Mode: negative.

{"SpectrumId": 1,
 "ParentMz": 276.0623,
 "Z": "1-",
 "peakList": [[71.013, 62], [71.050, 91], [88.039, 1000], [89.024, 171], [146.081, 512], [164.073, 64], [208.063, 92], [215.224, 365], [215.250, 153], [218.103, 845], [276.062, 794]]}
Not annotated. Eluted at 299 s. CE 40.

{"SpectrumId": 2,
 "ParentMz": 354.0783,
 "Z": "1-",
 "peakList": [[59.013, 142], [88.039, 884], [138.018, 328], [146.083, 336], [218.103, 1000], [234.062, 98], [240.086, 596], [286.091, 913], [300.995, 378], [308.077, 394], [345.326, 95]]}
Unassigned. Eluted at 299 s. CE 40.

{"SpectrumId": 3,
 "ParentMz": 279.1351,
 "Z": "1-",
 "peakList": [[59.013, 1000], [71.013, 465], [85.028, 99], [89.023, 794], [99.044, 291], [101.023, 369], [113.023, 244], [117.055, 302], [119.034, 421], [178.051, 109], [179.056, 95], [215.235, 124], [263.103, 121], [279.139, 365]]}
Unknown. The spectrum may be mixed. Eluted at 299 s. CE 40.

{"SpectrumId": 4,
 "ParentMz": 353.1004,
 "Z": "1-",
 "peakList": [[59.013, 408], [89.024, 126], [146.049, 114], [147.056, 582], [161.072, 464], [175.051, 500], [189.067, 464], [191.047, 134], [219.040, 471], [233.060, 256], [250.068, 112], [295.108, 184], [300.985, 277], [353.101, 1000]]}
Losses from the precursor: C6H10O5 to 191.047. Eluted at 299 s. CE 40.

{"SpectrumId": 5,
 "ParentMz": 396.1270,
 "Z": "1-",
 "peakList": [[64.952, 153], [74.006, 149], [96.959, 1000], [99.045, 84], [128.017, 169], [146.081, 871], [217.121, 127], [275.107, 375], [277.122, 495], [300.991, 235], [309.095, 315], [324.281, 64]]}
Ranked ion formulas (unconfirmed): C22H22NO4S- 0.24. Eluted at 299 s. CE 40.

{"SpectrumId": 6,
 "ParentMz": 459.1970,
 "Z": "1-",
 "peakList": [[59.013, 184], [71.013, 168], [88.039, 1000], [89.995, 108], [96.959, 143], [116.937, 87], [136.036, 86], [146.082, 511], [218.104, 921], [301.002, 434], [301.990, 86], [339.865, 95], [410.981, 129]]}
Unknown. Eluted at 299 s. CE 40.

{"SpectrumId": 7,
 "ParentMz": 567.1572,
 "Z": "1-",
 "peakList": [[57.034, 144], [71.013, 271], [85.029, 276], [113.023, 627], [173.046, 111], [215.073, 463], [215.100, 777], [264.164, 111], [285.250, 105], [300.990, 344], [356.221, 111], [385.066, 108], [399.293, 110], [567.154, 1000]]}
Composition C22H31O17-; not identified further. This ion alone may not settle the call. Eluted at 299 s. CE 40.

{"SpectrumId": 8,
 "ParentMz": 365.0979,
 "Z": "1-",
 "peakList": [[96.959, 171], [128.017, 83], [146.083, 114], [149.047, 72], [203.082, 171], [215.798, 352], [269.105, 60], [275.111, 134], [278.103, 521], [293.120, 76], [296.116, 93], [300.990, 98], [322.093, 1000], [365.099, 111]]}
Composition C15H14N6NaO4-; not identified further. This ion alone may not settle the call. The spectrum may be mixed. Eluted at 299 s. CE 40.

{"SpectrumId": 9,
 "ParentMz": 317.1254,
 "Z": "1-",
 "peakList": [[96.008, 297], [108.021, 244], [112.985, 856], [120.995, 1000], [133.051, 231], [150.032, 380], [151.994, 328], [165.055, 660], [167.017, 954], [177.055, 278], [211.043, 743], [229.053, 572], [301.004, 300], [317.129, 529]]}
Best ion formula, uncertain: C14H21O8-. This ion alone may not settle the call. Much of the strong signal is not assigned to this ion. The spectrum may be mixed. Eluted at 299 s. CE 40.

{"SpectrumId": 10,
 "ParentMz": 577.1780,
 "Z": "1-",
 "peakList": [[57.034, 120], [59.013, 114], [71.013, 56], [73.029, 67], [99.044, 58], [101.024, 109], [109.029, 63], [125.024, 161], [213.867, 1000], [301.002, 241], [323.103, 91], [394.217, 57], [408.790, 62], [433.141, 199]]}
Best ion formula, uncertain: C24H33O16-. Much of the strong signal is not assigned to this ion. Eluted at 299 s. CE 40.

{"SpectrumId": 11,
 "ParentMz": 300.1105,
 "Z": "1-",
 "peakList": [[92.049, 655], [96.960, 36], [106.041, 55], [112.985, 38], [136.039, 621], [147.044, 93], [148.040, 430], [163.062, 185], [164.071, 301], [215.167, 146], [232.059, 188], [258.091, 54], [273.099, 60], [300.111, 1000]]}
No confident match or formula. Eluted at 300 s. CE 40.

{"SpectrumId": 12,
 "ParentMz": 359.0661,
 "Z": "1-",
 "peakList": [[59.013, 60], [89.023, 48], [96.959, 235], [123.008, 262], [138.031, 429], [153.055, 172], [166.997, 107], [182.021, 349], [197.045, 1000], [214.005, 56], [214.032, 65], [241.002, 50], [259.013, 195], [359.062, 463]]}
Ranked ion formulas (unconfirmed): C12H15N4O7S- 0.17. The spectrum may be mixed. Eluted at 300 s. CE 40.

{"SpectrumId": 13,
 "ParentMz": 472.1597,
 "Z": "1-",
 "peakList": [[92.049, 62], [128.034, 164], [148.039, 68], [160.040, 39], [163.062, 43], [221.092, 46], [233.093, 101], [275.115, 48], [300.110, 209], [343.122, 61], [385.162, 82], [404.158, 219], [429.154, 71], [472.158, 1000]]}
Unknown. Eluted at 300 s. CE 40.

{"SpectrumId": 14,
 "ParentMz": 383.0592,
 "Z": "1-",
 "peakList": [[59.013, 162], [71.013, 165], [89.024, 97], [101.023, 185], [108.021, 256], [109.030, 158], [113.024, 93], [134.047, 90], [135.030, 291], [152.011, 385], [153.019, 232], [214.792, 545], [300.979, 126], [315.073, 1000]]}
Composition C14H16NaO11-; not identified further. This ion alone may not settle the call. Eluted at 300 s. CE 40.

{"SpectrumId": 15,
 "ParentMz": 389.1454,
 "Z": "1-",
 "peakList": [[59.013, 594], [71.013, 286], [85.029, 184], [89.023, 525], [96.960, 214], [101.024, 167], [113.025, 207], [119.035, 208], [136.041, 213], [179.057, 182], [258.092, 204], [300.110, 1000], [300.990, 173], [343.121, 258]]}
C17H25O10-; most likely C16H24O8 as [M+HCOO]-. No structure assigned. The spectrum may be mixed. Eluted at 300 s. CE 40.

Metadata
Sample origin: Triticum aestivum
Mass spectrometer: Thermo Q Exactive HF-X Orbitrap
Run details: material: grain; strain: Zhoumai 22; extract: 80% methanol; method: negative polarity, C18; chromatography: Reversed phase; Thermo Hypersil GOLD C18 (100 x 2.1mm, 1.9um); sample source: wheat grains
Title: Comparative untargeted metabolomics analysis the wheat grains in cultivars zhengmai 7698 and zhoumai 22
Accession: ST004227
